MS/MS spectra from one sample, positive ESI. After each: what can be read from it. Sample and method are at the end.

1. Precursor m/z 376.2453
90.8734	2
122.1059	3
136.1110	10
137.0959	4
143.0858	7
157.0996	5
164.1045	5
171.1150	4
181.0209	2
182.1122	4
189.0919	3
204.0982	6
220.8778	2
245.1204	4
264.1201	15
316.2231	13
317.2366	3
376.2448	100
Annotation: Best ion formula, uncertain: C20H35NNaO4+. A better scan would help confirm this. Confidence 0.78. Elutes at 459 s.
Annotated peaks: 137.0959 C9H13O+ | 143.0858 C11H11+ | 164.1045 C8H15NNaO+ | 189.0919 C12H13O2+ loss of C8H22NNaO2 | 204.0982 C10H15NNaO2+ loss of C10H20O2 | 264.1201 C12H19NNaO4+ loss of C8H16 | 316.2231 C18H31NNaO2+ loss of C2H4O2 | 376.2448 C20H35NNaO4+ precursor

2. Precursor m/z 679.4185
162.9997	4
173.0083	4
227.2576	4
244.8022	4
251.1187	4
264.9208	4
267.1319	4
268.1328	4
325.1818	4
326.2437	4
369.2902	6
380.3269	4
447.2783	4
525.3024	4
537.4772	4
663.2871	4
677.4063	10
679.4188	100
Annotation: Best ion formula, uncertain: C39H60NaO8+. This ion alone may not settle the call. Elutes at 501 s.

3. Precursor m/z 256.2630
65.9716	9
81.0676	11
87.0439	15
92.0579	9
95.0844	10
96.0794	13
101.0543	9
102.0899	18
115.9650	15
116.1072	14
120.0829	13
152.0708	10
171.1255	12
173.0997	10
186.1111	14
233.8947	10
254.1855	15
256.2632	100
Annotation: Best ion formula, uncertain: C16H34NO+. A better scan would help confirm this. Elutes at 484 s.

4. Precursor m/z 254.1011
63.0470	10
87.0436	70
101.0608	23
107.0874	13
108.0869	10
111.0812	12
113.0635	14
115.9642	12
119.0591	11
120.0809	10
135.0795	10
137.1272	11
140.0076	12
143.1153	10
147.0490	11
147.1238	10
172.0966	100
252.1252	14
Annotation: Candidate ion formulas, none certain: C12H16NO5+ (score 0.53, explains 54%). Under C12H16NO5+: main product ions: 172.0966 C8H14NO3+, 135.0795 C9H11O+, 120.0809 C8H10N+, 111.0812 C7H11O+, 107.0874 C8H11+, 101.0608 C5H9O2+, 87.0436 C4H7O2+. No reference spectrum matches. Elutes at 521 s.

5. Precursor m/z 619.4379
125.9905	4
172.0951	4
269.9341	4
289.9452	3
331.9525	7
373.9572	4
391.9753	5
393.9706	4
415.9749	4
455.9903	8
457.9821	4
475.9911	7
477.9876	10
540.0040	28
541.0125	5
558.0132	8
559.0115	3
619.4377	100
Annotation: Best ion formula, uncertain: C31H64NaO10+. This ion alone may not settle the call. Elutes at 460 s.

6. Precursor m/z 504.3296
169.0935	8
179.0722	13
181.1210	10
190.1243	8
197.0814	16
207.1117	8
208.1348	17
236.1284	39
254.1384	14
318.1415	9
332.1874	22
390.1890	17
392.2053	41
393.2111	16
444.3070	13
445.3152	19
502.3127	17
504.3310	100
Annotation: Ion C27H47NNaO6+, likely [M+Na]+ of C27H47NO6; structure open. A better scan would help confirm this. Confidence 0.82. Elutes at 507 s.
Annotated peaks: 179.0722 C10H11O3+ | 190.1243 C12H16NO+ | 197.0814 C10H13O4+ | 208.1348 C12H18NO2+ | 332.1874 C17H27NNaO4+ loss of C10H20O2 | 390.1890 C19H29NNaO6+ loss of C8H18 | 392.2053 C19H31NNaO6+ loss of C8H16 | 444.3070 C25H43NNaO4+ loss of C2H4O2 | 504.3310 C27H47NNaO6+ precursor

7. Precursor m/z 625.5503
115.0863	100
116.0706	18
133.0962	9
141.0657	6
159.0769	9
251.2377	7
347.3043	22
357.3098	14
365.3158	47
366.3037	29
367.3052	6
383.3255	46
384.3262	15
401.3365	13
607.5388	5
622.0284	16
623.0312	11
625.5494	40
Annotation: Ion C37H73N2O5+, likely [M+H]+ of C37H72N2O5; structure open. Likely class: Carboxylic acids and derivatives. Confidence 0.97. Elutes at 460 s.
Annotated peaks: 115.0863 C5H11N2O+ | 116.0706 C5H10NO2+ | 133.0962 C5H13N2O2+ | 141.0657 C6H9N2O2+ | 159.0769 C6H11N2O3+ | 251.2377 C17H31O+ | 357.3098 C20H41N2O3+ | 365.3158 C22H41N2O2+ | 366.3037 C22H40NO3+ | 383.3255 C22H43N2O3+ | 401.3365 C22H45N2O4+ | 607.5388 C37H71N2O4+ loss of H2O | 625.5494 C37H73N2O5+ precursor
Possible structures for C37H72N2O5 [M+H]+ (probability): Ornithine-containing lipid, CC(C)CCCCCCCCCCCC(=O)OC(CCCCCCCCCCCC(C)C)CC(=O)NC(CCCN)C(=O)O 13% | not listed 87%

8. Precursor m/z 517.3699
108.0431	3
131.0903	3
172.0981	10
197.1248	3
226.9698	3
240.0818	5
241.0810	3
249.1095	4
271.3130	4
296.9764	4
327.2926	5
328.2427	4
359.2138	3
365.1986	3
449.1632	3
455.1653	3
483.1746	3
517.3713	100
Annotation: Best ion formula, uncertain: C26H54NaO8+. This ion alone may not settle the call. Elutes at 440 s.

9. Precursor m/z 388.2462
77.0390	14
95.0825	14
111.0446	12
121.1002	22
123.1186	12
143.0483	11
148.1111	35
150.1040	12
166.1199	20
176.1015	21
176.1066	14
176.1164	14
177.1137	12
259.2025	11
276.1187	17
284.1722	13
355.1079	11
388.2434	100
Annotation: Losses from the precursor: C5H7NO3 to 259.2025. By mass alone: 123.1186 C9H15+. Formula: undetermined. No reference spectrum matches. Elutes at 471 s.

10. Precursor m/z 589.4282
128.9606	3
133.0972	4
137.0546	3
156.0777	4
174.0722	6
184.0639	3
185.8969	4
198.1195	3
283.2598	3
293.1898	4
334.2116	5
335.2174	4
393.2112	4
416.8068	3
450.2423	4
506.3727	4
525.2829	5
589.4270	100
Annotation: Best ion formula, uncertain: C30H62NaO9+. This ion alone may not settle the call. Elutes at 486 s.

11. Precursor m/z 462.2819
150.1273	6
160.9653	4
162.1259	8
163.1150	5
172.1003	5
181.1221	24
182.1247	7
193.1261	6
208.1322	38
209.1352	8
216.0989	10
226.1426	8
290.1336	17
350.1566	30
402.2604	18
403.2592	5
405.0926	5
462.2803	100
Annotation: Losses from the precursor: C2H4O2 to 402.2604. Formula: undetermined. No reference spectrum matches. Elutes at 457 s.

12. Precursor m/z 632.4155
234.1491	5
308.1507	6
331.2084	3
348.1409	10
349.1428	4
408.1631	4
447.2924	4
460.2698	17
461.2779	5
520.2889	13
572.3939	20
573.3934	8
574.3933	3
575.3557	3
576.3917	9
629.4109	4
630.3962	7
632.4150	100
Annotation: Best ion formula, uncertain: C34H59NNaO8+. A better scan would help confirm this. Confidence 0.73. Elutes at 521 s.
Annotated peaks: 348.1409 C16H23NNaO6+ | 408.1631 C18H27NNaO8+ | 460.2698 C24H39NNaO6+ loss of C10H20O2 | 520.2889 C26H43NNaO8+ loss of C8H16 | 575.3557 C31H52NaO8+ loss of C3H7N | 632.4150 C34H59NNaO8+ precursor

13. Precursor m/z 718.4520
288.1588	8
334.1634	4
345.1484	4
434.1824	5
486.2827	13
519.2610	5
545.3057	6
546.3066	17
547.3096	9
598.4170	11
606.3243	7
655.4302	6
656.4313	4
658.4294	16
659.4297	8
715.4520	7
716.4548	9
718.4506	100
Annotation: Losses from the precursor: C2H4O2 to 658.4294. Candidate ion formulas, none certain: C40H64NO10+ (score 0.21, explains 80%). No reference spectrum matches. Elutes at 523 s.

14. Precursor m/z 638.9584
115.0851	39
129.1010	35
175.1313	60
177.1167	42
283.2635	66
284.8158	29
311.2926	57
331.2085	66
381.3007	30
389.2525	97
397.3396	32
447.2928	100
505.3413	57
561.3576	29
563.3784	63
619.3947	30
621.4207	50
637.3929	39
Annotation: By mass alone: 115.0851 C5H11N2O+. Formula: undetermined. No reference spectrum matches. Elutes at 515 s.

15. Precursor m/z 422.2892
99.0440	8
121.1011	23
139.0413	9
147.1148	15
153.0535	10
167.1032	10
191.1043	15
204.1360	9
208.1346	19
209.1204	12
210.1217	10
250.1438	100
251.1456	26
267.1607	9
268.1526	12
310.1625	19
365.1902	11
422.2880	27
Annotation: Best ion formula, uncertain: C24H40NO5+. A better scan would help confirm this. Confidence 0.79. Elutes at 465 s.
Annotated peaks: 99.0440 C5H7O2+ | 121.1011 C9H13+ | 153.0535 C8H9O3+ | 208.1346 C12H18NO2+ | 250.1438 C14H20NO3+ loss of C10H20O2 | 267.1607 C15H23O4+ loss of C9H17NO | 268.1526 C14H22NO4+ loss of C10H18O | 310.1625 C16H24NO5+ loss of C8H16 | 422.2880 C24H40NO5+ precursor

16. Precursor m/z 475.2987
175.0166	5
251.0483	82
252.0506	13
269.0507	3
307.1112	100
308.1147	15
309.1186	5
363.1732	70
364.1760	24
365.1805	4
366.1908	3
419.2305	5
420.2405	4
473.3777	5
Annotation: Ion C28H44O4P+, likely [M+H]+ of C28H43O4P; structure open. Confidence 0.88. Elutes at 525 s.
Annotated peaks: 307.1112 C16H20O4P+ loss of C12H24 | 363.1732 C20H28O4P+ loss of C8H16 | 419.2305 C24H36O4P+ loss of C4H8
Possible structures for C28H43O4P [M+H]+ (probability): bis(2,4-ditert-butylphenyl) hydrogen phosphate, CC(C)(C)c1ccc(OP(=O)(O)Oc2ccc(C(C)(C)C)cc2C(C)(C)C)c(C(C)(C)C)c1 30% | bis(2,6-ditert-butylphenyl) hydrogen phosphate, CC(C)(C)c1cccc(C(C)(C)C)c1OP(=O)(O)Oc1c(C(C)(C)C)cccc1C(C)(C)C 7% | CC(C)(C)CC(C)(C)c1ccc(OP(=O)(O)Oc2ccc(C(C)(C)CC(C)(C)C)cc2)cc1 4% | bis(3,5-ditert-butylphenyl) hydrogen phosphate, CC(C)(C)c1cc(OP(=O)(O)Oc2cc(C(C)(C)C)cc(C(C)(C)C)c2)cc(C(C)(C)C)c1 3% | not listed 56%

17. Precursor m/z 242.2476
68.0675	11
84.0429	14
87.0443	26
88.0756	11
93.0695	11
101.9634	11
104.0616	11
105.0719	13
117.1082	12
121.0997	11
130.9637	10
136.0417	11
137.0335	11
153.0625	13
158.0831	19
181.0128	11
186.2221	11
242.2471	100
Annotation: The ion is C15H32NO+. A better scan would help confirm this. Some main peaks are unassigned, so the spectrum may be mixed. Elutes at 454 s.

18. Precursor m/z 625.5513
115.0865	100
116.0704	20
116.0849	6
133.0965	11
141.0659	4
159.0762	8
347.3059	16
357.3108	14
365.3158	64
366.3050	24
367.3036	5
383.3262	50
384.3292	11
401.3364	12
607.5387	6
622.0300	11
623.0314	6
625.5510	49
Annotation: Ion C37H73N2O5+, likely [M+H]+ of C37H72N2O5; structure open. Confidence 0.98. Elutes at 492 s.
Annotated peaks: 115.0865 C5H11N2O+ | 116.0704 C5H10NO2+ | 133.0965 C5H13N2O2+ | 141.0659 C6H9N2O2+ | 159.0762 C6H11N2O3+ | 357.3108 C20H41N2O3+ | 365.3158 C22H41N2O2+ | 383.3262 C22H43N2O3+ | 401.3364 C22H45N2O4+ | 607.5387 C37H71N2O4+ loss of H2O | 625.5510 C37H73N2O5+ precursor
Possible structures for C37H72N2O5 [M+H]+ (probability): Ornithine-containing lipid, CC(C)CCCCCCCCCCCC(=O)OC(CCCCCCCCCCCC(C)C)CC(=O)NC(CCCN)C(=O)O 13% | not listed 87%

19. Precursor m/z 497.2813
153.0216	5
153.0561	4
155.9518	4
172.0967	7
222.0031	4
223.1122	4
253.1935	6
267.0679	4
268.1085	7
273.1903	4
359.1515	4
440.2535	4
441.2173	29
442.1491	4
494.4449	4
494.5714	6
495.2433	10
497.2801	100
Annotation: Best ion formula, uncertain: C28H43NaO4P+. This ion alone may not settle the call. Elutes at 524 s.

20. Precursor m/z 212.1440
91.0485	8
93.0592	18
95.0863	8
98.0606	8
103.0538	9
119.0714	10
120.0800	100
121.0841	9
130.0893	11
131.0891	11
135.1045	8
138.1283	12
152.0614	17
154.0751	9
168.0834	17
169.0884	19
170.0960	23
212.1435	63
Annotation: Ion C15H18N+, likely [M+H]+ of C15H17N; structure open. Confidence 0.79. Elutes at 433 s.
Annotated peaks: 95.0863 C7H11+ loss of C8H7N | 103.0538 C8H7+ loss of C7H11N | 120.0800 C8H10N+ loss of C7H8 | 170.0960 C12H12N+ loss of C3H6 | 212.1435 C15H18N+ precursor
Possible structures for C15H17N [M+H]+ (probability): N-phenyl-4-propan-2-ylaniline, CC(C)c1ccc(Nc2ccccc2)cc1 19% | not listed 81%

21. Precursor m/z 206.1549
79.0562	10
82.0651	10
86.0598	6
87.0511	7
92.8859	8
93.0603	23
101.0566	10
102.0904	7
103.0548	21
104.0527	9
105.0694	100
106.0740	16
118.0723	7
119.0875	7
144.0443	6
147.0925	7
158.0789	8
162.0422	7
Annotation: Best ion formula, uncertain: C13H20NO+. Confidence 0.62. Elutes at 519 s.
Annotated peaks: 79.0562 C6H7+ loss of C7H13NO | 82.0651 C5H8N+ loss of C8H12O | 86.0598 C4H8NO+ loss of C9H12 | 102.0904 C5H12NO+ loss of C8H8 | 103.0548 C8H7+ loss of C5H13NO | 105.0694 C8H9+ loss of C5H11NO | 119.0875 C9H11+ loss of C4H9NO

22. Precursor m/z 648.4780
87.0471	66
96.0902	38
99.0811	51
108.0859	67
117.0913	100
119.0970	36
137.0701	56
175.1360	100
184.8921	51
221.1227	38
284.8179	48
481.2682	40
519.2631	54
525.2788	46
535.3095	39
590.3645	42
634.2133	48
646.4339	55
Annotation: Best ion formula, uncertain: C36H67NNaO7+. This ion alone may not settle the call. Elutes at 529 s.

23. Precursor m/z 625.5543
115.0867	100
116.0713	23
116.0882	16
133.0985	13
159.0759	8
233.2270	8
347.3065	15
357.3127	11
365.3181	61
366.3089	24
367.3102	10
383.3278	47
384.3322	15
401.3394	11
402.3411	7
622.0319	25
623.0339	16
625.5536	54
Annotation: Ion C37H73N2O5+, likely [M+H]+ of C37H72N2O5; structure open. Confidence 0.96. Elutes at 524 s.
Annotated peaks: 115.0867 C5H11N2O+ | 116.0713 C5H10NO2+ | 133.0985 C5H13N2O2+ | 159.0759 C6H11N2O3+ | 233.2270 C17H29+ | 357.3127 C20H41N2O3+ | 365.3181 C22H41N2O2+ | 383.3278 C22H43N2O3+ | 401.3394 C22H45N2O4+ | 625.5536 C37H73N2O5+ precursor
Possible structures for C37H72N2O5 [M+H]+ (probability): Ornithine-containing lipid, CC(C)CCCCCCCCCCCC(=O)OC(CCCCCCCCCCCC(C)C)CC(=O)NC(CCCN)C(=O)O 15% | CCCCCCCCCCCCCCC(CC(=O)NC(CCCN)C(=O)O)OC(=O)CCCCCCCCCCCC(C)C (in silico) 3% | not listed 82%

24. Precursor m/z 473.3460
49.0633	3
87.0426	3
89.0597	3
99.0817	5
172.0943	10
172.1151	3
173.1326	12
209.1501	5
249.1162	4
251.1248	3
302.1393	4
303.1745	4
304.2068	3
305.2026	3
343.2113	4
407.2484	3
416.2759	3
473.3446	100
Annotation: By mass alone: 89.0597 C4H9O2+, 87.0426 C4H7O2+. Formula: undetermined. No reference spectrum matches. Elutes at 441 s.

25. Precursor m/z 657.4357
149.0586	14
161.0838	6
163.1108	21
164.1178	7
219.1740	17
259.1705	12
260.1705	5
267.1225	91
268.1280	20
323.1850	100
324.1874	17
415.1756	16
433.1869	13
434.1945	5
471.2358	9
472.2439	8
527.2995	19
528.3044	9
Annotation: Tentatively CC(C)(C)c1cc(CCC(=O)OCC(CO)(CO)COC(=O)CCc2cc(C(C)(C)C)c(O)c(C(C)(C)C)c2)cc(C(C)(C)C)c1O (C39H60O8, [M+H]+). Confidence 0.63. Elutes at 500 s.
Annotated peaks: 149.0586 C9H9O2+ | 163.1108 C11H15O+ | 219.1740 C15H23O+ | 259.1705 C17H23O2+ | 267.1225 C14H19O5+ | 323.1850 C18H27O5+ | 415.1756 C23H27O7+ | 433.1869 C23H29O8+ | 471.2358 C27H35O7+ loss of C12H26O | 527.2995 C31H43O7+ loss of C8H18O
Possible structures for C39H60O8 [M+H]+ (probability): CC(C)(C)c1cc(CCC(=O)OCC(CO)(CO)COC(=O)CCc2cc(C(C)(C)C)c(O)c(C(C)(C)C)c2)cc(C(C)(C)C)c1O 63% | CC(C)(C)c1cc(CCC(=O)OCC(C)(COC(=O)CCc2cc(C(C)(C)C)c(O)c(C(C)(C)C)c2)C(O)O)cc(C(C)(C)C)c1O 7% | not listed 30%

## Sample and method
Source given for the study: environmental samples
Acquired on: maXis
Preparation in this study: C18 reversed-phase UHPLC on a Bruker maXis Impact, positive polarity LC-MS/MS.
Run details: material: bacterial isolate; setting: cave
Dataset: Cave Bacteria Metabolic Profiling
Repository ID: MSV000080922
